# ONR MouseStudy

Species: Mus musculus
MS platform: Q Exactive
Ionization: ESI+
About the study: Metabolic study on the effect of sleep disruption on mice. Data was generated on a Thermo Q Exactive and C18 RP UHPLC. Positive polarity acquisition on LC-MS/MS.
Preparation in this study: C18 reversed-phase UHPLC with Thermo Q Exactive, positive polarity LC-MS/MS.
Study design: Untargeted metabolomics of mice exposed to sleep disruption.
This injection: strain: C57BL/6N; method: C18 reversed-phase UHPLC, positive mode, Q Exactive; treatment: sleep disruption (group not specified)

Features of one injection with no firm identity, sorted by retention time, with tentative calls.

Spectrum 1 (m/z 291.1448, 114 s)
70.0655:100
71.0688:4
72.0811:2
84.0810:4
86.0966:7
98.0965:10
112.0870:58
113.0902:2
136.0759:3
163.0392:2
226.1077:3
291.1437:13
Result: By mass alone: 98.0965 C6H12N+, 86.0966 C5H12N+, 70.0655 C4H8N+. Commonly read as 70.0655 (proline immonium), though other structures fit. Formula candidates: C14H19N4O3+ (score 0.29, explains 78%).

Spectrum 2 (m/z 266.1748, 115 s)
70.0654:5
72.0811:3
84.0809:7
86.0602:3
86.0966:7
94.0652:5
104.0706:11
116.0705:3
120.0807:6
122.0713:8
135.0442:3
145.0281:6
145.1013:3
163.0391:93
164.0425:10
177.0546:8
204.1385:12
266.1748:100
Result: Ion formula probably C15H24NO3+.

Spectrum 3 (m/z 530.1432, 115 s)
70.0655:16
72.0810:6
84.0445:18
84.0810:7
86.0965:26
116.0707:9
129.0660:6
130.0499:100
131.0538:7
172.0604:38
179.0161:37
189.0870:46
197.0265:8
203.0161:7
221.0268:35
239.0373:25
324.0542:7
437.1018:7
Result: By mass alone: 130.0499 C5H8NO3+, 129.0660 C5H9N2O2+, 116.0707 C5H10NO2+, 86.0965 C5H12N+, 84.0810 C5H10N+, 84.0445 C4H6NO+, 72.0810 C4H10N+, 70.0655 C4H8N+. Commonly read as 86.0965 (leucine or isoleucine immonium), 84.0445 (glutamate or glutamine fragment), 70.0655 (proline immonium), though other structures fit. Formula candidates: C21H28N3O11S+ (score 0.25, explains 97%).
